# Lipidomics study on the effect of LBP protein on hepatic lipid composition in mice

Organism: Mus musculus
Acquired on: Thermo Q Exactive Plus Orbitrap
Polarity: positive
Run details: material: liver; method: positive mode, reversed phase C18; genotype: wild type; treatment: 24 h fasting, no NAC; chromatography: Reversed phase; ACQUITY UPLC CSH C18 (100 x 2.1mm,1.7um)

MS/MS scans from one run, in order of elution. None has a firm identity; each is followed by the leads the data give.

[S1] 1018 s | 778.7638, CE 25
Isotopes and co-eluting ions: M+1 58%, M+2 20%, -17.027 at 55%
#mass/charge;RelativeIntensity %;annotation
81.0703;30;C6H9+
83.0859;41;C6H11+
85.1016;26;C6H13+
95.0858;52;C7H11+
97.1014;39;C7H13+
99.1170;3;
109.1012;35;C8H13+
111.1170;17;C8H15+
121.1008;2;
123.1168;25;C9H15+
125.1322;12;C9H17+
129.0912;2;
135.1165;5;C10H15+
137.1322;15;C10H17+
139.1119;3;
139.1480;5;C10H19+
149.1322;3;
151.1482;7;C11H19+
153.1270;3;
157.1217;2;
163.1477;2;
165.1636;4;C12H21+
167.1429;3;
185.1529;2;
199.1688;3;
219.2102;15;C16H27+
221.2254;7;
237.2208;27;C16H29O+
239.2363;100;C16H31O+
249.2579;3;
255.2309;34;
257.2469;18;C16H33O2+
299.2942;2;
301.2308;3;
523.5071;2;
Result: Likely formula C50H96O4 ([M+NH4]+, ion C50H100NO4+).

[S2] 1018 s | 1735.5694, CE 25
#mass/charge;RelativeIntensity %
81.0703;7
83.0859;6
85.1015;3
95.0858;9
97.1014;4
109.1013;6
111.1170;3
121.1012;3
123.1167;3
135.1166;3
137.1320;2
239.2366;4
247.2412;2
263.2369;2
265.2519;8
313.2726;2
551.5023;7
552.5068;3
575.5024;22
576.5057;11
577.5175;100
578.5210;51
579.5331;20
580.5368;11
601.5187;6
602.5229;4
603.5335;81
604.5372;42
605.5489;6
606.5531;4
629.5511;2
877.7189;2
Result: Best ion formula, uncertain: C110H208NO12+. Another ion of the same compound would help confirm this. Some main peaks are unassigned, so the spectrum may be mixed.

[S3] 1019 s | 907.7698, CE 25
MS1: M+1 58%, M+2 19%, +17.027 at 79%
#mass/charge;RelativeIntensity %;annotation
81.0704;2;C6H9+
83.0861;1;C6H11+
95.0858;2;C7H11+
97.1014;1;C7H13+
100.8602;3;
100.8687;1;
109.1013;1;C8H13+
111.1172;1;C8H15+
121.1011;1;C9H13+
135.1160;1;
226.9306;1;
226.9592;1;
265.2524;1;C18H33O+
301.2240;1;
601.5183;2;
603.5333;6;
605.5468;4;C37H74NaO4+
606.5494;3;
607.5545;2;
608.5623;2;
623.4998;4;C39H68NaO4+
625.5158;9;C39H70NaO4+
627.5312;3;C39H72NaO4+
629.5471;1;C39H74NaO4+
651.5312;1;C41H72NaO4+
907.7699;100;C57H104NaO6+ precursor
Result: Best ion formula, uncertain: C57H104NaO6+.

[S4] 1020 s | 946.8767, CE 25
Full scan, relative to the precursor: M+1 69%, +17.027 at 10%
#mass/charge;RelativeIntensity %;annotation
88.1124;100;
575.5025;4;C37H67O4+
601.5184;5;
Result: Best ion formula, uncertain: C60H116NO6+. A better scan would help confirm this.

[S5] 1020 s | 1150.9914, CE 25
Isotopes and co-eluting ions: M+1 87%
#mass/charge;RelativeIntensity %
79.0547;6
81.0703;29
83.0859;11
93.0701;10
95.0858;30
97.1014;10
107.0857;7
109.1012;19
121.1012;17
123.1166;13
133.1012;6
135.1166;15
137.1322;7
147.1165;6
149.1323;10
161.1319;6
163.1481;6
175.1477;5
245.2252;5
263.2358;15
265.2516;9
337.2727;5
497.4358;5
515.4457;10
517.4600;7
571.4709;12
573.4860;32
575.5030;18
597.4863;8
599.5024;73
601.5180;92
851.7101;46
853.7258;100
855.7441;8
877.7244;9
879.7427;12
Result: Low-mass fragments fit 163.1481 C12H19+, 149.1323 C11H17+, 147.1165 C11H15+, 137.1322 C10H17+, 135.1166 C10H15+, 133.1012 C10H13+, 123.1166 C9H15+, 121.1012 C9H13+, 109.1012 C8H13+, 107.0857 C8H11+, 97.1014 C7H13+, 95.0858 C7H11+, 93.0701 C7H9+, 83.0859 C6H11+, 81.0703 C6H9+, 79.0547 C6H7+. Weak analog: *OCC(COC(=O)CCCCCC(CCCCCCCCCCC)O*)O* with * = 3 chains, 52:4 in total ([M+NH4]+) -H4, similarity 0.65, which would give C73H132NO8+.

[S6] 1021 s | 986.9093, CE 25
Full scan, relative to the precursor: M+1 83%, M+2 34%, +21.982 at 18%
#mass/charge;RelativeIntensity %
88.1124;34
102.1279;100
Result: Best ion formula, uncertain: C63H120NO6+. Class: Glycerolipids.

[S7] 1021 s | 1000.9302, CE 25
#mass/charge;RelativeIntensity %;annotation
88.1124;13;
102.1279;100;
575.5018;9;C37H67O4+
577.5168;3;
Result: Best ion formula, uncertain: C64H122NO6+. Class: Glycerolipids.

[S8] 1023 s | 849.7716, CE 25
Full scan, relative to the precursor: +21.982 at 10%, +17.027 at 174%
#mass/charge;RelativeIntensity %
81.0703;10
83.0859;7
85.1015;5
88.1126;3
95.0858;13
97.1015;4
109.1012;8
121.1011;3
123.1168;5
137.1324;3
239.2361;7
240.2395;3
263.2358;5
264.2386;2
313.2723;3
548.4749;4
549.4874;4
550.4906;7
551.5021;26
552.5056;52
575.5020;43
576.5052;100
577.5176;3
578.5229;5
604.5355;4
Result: The ion is C53H102NO6+. The selected precursor is its M+1 isotope peak.

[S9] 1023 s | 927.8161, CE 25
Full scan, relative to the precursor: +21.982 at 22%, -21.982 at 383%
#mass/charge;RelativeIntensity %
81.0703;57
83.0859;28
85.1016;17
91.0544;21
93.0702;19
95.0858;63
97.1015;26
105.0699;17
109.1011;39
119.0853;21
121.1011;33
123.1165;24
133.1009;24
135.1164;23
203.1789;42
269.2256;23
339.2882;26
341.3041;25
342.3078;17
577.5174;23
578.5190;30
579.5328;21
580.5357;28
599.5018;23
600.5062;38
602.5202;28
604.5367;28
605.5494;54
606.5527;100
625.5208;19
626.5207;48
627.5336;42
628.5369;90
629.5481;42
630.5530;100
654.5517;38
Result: The ion is C59H108NO6+. The selected precursor is its M+1 isotope peak.

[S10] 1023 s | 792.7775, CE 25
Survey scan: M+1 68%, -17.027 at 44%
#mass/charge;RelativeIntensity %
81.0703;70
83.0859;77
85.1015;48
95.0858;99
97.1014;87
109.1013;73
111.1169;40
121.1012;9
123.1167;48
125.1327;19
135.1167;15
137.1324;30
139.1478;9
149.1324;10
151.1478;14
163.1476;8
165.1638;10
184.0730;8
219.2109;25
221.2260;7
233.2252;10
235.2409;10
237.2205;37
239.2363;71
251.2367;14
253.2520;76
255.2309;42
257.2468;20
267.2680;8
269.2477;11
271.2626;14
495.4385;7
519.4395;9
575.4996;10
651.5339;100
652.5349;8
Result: Low-mass fragments fit 165.1638 C12H21+, 163.1476 C12H19+, 151.1478 C11H19+, 149.1324 C11H17+, 139.1478 C10H19+, 137.1324 C10H17+, 135.1167 C10H15+, 125.1327 C9H17+, 123.1167 C9H15+, 121.1012 C9H13+, 111.1169 C8H15+, 109.1013 C8H13+, 97.1014 C7H13+, 95.0858 C7H11+, 85.1015 C6H13+, 83.0859 C6H11+, 81.0703 C6H9+.

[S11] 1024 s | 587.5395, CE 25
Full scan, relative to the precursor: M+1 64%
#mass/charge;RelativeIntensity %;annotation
81.0702;34;C6H9+
83.0859;77;C6H11+
85.1015;42;C6H13+
93.0700;5;C7H9+
94.9625;4;
95.0859;44;C7H11+
97.1014;84;C7H13+
105.0006;63;
107.0860;5;C8H11+
109.1013;25;C8H13+
111.1170;43;C8H15+
111.1251;7;
121.1008;6;C9H13+
123.1168;11;C9H15+
125.1323;13;C9H17+
135.1167;10;C10H15+
137.1317;6;
149.1319;7;C11H17+
301.2108;14;
301.2524;7;C21H33O+
313.2729;7;C19H37O3+
314.2753;6;
321.2778;6;C21H37O2+
373.2419;6;
385.6503;5;
552.5060;9;
587.5386;100;C39H71O3+ precursor
Result: Best ion formula, uncertain: C39H71O3+. Another ion of the same compound would help confirm this.

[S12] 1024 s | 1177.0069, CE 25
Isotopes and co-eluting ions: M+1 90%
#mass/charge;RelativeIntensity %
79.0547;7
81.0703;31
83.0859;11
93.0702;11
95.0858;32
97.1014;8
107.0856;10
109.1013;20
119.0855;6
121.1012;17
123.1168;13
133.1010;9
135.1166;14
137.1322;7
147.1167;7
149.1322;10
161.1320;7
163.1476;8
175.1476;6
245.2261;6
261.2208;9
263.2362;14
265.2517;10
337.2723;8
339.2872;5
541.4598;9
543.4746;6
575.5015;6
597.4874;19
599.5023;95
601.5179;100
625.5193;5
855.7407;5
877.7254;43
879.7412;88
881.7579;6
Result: Low-mass fragments fit 163.1476 C12H19+, 161.1320 C12H17+, 149.1322 C11H17+, 147.1167 C11H15+, 137.1322 C10H17+, 135.1166 C10H15+, 133.1010 C10H13+, 123.1168 C9H15+, 121.1012 C9H13+, 119.0855 C9H11+, 109.1013 C8H13+, 107.0856 C8H11+, 97.1014 C7H13+, 95.0858 C7H11+, 93.0702 C7H9+, 83.0859 C6H11+, 81.0703 C6H9+, 79.0547 C6H7+.

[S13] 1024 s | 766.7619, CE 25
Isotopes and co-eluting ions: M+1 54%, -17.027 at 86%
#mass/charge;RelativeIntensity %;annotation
81.0703;30;C6H9+
83.0859;59;C6H11+
85.1016;38;C6H13+
89.0599;5;
95.0858;49;C7H11+
97.1014;70;C7H13+
102.1279;30;
103.1310;7;
109.1013;37;C8H13+
111.1169;44;C8H15+
121.1010;4;C9H13+
123.1168;22;C9H15+
125.1323;22;C9H17+
135.1167;5;C10H15+
137.1320;14;C10H17+
139.1479;9;C10H19+
149.1325;5;C11H17+
151.1479;6;C11H19+
219.2102;12;C16H27+
221.2260;6;C16H29+
225.2203;6;
237.2207;18;C16H29O+
239.2362;73;
243.2314;6;C15H31O2+
253.2518;13;C17H33O+
255.2312;19;C16H31O2+
257.2466;100;
271.2618;17;
275.2573;7;C16H35O3+
298.2728;4;
317.3048;7;C19H41O3+
339.2888;7;C21H39O3+
493.4957;4;
511.5056;13;
625.5151;27;
749.7371;8;C49H97O4+ loss of NH3
Result: Best ion formula, uncertain: C49H100NO4+.

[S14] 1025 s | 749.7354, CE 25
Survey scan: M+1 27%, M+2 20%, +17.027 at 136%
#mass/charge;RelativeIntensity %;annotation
81.0703;44;C6H9+
83.0859;75;C6H11+
85.1016;51;C6H13+
89.0599;8;
95.0858;66;C7H11+
97.1014;90;C7H13+
99.1168;5;C7H15+
103.0753;6;C5H11O2+
109.1013;46;C8H13+
111.1169;53;C8H15+
121.1011;5;C9H13+
123.1167;29;C9H15+
125.1325;23;C9H17+
135.1168;6;C10H15+
137.1320;17;C10H17+
139.1108;5;
139.1481;9;C10H19+
149.1320;5;C11H17+
151.1484;8;C11H19+
163.1478;4;C12H19+
165.1634;5;C12H21+
219.2103;17;C16H27+
221.2252;6;
225.2208;6;C15H29O+
237.2204;25;
239.2363;74;C16H31O+
243.2309;6;
253.2522;10;C17H33O+
255.2312;20;C16H31O2+
257.2468;100;C16H33O2+
271.2623;20;
275.2567;6;
298.2729;5;
301.2230;8;
317.3013;8;
511.5086;9;C33H67O3+
Result: Best ion formula, uncertain: C49H97O4+.

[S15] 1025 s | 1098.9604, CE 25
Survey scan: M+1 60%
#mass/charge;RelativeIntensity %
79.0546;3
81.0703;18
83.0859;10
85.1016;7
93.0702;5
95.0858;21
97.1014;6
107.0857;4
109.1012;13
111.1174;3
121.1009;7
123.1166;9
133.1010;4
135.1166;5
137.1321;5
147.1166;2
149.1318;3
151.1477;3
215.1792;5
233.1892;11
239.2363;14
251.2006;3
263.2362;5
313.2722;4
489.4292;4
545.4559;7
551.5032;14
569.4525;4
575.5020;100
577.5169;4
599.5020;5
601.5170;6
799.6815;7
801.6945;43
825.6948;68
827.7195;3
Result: Low-mass fragments fit 135.1166 C10H15+, 123.1166 C9H15+, 121.1009 C9H13+, 109.1012 C8H13+, 97.1014 C7H13+, 95.0858 C7H11+, 85.1016 C6H13+, 83.0859 C6H11+, 81.0703 C6H9+.

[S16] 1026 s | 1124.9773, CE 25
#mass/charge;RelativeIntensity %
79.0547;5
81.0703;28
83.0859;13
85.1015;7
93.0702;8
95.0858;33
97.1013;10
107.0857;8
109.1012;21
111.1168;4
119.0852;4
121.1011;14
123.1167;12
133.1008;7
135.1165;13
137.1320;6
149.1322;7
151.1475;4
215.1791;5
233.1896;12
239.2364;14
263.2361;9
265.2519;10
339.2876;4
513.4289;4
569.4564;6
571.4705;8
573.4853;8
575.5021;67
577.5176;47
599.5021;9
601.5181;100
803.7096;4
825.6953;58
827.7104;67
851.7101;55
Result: Low-mass fragments fit 149.1322 C11H17+, 137.1320 C10H17+, 135.1165 C10H15+, 133.1008 C10H13+, 123.1167 C9H15+, 121.1011 C9H13+, 109.1012 C8H13+, 107.0857 C8H11+, 97.1013 C7H13+, 95.0858 C7H11+, 93.0702 C7H9+, 85.1015 C6H13+, 83.0859 C6H11+, 81.0703 C6H9+.
